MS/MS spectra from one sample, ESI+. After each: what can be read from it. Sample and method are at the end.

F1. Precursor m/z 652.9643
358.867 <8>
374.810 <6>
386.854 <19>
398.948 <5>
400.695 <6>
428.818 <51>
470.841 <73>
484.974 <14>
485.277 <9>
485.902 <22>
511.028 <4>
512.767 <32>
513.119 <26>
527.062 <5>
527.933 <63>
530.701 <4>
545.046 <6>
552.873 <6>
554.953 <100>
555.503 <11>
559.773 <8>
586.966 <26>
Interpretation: Reads as inorganic or metal-containing ion. Confidence 0.65. Retention 55.0 min.

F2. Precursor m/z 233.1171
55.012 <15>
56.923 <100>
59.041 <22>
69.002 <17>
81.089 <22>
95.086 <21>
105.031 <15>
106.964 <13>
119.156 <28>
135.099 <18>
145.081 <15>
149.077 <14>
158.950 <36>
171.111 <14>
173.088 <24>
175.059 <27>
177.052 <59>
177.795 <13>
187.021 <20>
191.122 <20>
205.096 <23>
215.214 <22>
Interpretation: Best ion formula, uncertain: C14H17O3+. This ion alone may not settle the call. Much of the strong signal is not assigned to this ion. Retention 55.0 min.

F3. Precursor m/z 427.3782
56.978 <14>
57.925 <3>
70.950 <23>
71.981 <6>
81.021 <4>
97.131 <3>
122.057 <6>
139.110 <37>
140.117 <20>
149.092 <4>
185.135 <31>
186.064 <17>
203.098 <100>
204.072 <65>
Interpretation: The ion is C26H51O4+. This scan alone may not settle the call. Much of the strong signal is not assigned to this ion. Retention 55.0 min.

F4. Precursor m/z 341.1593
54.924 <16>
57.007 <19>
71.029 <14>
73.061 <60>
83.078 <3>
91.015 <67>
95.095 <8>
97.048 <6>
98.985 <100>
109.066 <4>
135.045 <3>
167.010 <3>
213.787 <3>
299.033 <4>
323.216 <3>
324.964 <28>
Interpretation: Best ion formula, uncertain: C17H25O7+. This ion alone may not settle the call. Much of the strong signal is not assigned to this ion. Retention 55.0 min.

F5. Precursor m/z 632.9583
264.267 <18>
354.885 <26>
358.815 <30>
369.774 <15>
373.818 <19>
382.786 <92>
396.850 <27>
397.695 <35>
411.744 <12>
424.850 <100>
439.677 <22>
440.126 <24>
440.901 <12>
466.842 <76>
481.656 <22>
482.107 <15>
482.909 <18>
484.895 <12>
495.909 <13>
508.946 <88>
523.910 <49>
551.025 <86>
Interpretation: Reads as inorganic or metal-containing ion. Confidence 0.65. Retention 55.0 min.

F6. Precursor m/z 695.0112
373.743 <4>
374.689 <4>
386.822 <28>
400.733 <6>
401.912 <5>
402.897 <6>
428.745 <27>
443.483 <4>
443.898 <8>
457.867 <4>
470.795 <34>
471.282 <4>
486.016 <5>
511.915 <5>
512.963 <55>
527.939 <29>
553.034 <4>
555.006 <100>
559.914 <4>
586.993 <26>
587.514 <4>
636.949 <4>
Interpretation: Reads as inorganic or metal-containing ion. Confidence 0.65. Retention 55.0 min.

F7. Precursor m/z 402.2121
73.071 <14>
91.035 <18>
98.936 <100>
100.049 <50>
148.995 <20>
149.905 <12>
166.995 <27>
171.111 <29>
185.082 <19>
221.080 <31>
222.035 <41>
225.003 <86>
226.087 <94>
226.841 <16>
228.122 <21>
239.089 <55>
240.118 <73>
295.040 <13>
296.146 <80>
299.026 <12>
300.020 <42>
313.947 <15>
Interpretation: Reads as siloxane background ion. This scan alone may not settle the call. Confidence 0.93. Retention 55.0 min.

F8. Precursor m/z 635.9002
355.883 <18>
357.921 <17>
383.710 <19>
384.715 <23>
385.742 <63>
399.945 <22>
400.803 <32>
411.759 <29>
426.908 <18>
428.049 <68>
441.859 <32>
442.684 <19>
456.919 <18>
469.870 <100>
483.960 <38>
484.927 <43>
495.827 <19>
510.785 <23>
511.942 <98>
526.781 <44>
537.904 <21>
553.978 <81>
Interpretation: Reads as inorganic or metal-containing ion. Confidence 0.65. Retention 55.0 min.

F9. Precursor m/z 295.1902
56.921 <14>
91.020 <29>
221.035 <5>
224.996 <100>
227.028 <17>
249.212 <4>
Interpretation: Reads as siloxane background ion. This scan alone may not settle the call. Confidence 0.93. Retention 55.0 min.

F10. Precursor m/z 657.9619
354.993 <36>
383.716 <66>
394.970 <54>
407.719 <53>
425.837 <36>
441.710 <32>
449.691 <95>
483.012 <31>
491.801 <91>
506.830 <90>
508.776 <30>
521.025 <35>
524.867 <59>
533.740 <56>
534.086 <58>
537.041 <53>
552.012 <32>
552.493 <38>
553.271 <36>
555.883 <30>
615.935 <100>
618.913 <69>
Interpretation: Reads as inorganic or metal-containing ion. Confidence 0.65. Retention 55.0 min.

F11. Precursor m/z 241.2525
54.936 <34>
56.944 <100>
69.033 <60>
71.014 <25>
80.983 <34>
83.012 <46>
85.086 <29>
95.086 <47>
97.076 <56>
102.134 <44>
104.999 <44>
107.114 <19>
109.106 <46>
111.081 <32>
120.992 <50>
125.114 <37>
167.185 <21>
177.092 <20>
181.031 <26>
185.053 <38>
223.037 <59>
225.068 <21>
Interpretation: Best ion formula, uncertain: C16H33O+. Much of the strong signal is not assigned to this ion. Retention 55.0 min.

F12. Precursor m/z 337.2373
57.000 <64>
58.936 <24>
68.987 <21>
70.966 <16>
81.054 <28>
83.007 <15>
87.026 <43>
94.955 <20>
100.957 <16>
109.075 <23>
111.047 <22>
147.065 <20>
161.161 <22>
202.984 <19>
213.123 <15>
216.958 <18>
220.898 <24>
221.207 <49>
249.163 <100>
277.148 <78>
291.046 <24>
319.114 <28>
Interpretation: Best ion formula, uncertain: C20H33O4+. Much of the strong signal is not assigned to this ion. Retention 55.0 min.

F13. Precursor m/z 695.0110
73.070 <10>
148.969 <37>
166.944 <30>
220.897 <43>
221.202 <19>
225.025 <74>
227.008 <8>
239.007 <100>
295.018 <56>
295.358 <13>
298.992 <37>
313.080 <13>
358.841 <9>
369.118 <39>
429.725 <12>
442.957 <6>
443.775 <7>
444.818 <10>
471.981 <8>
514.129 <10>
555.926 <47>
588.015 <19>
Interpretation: Reads as inorganic or metal-containing ion. This scan alone may not settle the call. Confidence 0.78. Retention 55.0 min.

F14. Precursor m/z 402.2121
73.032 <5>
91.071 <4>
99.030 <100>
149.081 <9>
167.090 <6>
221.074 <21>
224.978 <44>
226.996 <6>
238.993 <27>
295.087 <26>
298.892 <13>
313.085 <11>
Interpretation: Reads as siloxane background ion. This scan alone may not settle the call. Confidence 0.93. Retention 55.0 min.

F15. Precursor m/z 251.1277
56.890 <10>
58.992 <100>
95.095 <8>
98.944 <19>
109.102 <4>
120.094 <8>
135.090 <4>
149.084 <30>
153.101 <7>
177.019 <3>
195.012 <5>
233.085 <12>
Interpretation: Best ion formula, uncertain: C14H19O4+. This scan alone may not settle the call. Much of the strong signal is not assigned to this ion. Retention 55.0 min.

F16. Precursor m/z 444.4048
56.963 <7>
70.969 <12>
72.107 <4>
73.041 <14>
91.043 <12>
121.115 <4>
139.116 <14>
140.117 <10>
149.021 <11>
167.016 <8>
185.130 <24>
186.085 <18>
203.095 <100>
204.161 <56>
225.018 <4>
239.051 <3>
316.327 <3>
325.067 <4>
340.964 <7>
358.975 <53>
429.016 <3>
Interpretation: Best ion formula, uncertain: C26H54NO4+. Retention 55.0 min.

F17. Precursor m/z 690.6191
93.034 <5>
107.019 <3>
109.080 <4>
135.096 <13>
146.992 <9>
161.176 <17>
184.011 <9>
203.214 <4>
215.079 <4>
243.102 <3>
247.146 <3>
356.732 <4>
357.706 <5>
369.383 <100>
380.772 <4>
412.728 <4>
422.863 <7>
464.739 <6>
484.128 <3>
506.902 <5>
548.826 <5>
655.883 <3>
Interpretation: Best ion formula, uncertain: C47H80NO2+. This scan alone may not settle the call. Much of the strong signal is not assigned to this ion. Retention 55.0 min.

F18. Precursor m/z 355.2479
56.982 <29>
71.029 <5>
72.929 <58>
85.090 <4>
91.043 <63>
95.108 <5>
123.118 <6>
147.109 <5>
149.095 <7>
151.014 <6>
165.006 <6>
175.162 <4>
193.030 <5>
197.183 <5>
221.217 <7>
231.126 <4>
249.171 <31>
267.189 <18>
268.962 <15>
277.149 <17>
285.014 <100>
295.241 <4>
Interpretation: Best ion formula, uncertain: C20H35O5+. This ion alone may not settle the call. Much of the strong signal is not assigned to this ion. Retention 55.0 min.

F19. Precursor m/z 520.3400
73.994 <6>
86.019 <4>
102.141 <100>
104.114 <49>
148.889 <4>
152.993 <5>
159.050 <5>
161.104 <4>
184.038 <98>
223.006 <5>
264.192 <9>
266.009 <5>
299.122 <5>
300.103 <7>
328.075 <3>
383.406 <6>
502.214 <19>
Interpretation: Best ion formula, uncertain: C26H51NO7P+. This scan alone may not settle the call. Much of the strong signal is not assigned to this ion. Retention 55.0 min.

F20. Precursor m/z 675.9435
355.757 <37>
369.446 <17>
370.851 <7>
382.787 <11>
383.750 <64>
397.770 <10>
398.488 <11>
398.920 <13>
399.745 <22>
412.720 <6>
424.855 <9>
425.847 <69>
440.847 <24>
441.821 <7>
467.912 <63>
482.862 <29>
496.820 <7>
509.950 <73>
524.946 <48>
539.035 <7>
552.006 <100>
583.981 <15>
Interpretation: Reads as inorganic or metal-containing ion. Confidence 0.65. Retention 55.0 min.

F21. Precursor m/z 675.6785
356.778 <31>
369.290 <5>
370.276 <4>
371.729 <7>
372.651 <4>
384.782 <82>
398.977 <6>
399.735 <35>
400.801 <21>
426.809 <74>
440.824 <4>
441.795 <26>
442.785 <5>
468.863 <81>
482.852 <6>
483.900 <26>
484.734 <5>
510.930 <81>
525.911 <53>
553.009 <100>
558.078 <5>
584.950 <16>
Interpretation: Reads as inorganic or metal-containing ion. Confidence 0.65. Retention 55.0 min.

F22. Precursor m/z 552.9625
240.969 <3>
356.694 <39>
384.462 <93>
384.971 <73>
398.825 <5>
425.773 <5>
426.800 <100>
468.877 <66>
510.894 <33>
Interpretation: Reads as inorganic or metal-containing ion. Confidence 0.65. Retention 55.0 min.

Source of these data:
Species: Homo sapiens
MS platform: Orbitrap Eclipse
Run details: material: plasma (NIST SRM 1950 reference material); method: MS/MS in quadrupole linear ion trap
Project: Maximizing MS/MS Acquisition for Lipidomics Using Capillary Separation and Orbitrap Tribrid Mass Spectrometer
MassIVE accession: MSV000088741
